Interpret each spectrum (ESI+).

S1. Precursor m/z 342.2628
[81.0685,30] [84.0780,30] [101.0586,25] [C5H9O2+] [121.1013,83] [C9H13+] [123.1167,273] [C9H15+] [140.1449,34] [147.1003,24] [C7H15O3+] [156.1364,33] [252.1710,26] [278.1160,26] [282.0219,37] [315.1640,29] [325.2614,35] [342.2628,999] [C19H36NO4+ precursor]
Call: Ion formula probably C19H36NO4+. tR 232 s.

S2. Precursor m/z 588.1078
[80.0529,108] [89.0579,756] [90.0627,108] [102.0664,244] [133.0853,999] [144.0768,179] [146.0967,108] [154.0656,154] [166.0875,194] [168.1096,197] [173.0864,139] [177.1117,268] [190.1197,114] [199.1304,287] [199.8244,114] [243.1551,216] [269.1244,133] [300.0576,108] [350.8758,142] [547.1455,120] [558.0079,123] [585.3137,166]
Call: Small ions: 146.0967 C10H12N+. tR 249 s.

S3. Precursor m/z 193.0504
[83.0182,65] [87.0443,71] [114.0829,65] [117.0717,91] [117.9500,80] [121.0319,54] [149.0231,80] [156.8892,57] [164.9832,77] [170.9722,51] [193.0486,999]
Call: Ion formula probably C10H9O4+. This scan alone may not settle the call. tR 251 s.

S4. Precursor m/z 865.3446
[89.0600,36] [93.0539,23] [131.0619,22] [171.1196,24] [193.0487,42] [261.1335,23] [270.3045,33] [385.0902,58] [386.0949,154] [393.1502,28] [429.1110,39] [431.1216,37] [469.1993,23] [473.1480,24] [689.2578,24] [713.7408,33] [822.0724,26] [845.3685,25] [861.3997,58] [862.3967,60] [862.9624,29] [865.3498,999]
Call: Small ions: 93.0539 C3H9O3+, 89.0600 C4H9O2+. Possible markers: 89.0600 (polyethylene glycol unit). tR 272 s.

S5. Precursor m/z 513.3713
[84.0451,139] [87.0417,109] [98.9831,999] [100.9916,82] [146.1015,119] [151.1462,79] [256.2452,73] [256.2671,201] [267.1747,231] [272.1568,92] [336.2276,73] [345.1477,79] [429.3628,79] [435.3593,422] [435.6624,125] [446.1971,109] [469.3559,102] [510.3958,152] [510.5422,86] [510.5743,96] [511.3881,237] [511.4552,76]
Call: Small ions: 84.0451 C4H6NO+. tR 527 s.

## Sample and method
Organism or sample type: Homo sapiens
Instrument: maXis
Study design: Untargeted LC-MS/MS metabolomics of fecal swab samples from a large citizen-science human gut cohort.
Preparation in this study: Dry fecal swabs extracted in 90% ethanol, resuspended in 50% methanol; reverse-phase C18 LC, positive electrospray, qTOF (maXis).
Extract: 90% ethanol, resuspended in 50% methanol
Clinical group: unhealthy (not otherwise specified)
Material: feces
Title: AmericanGut3K dataset
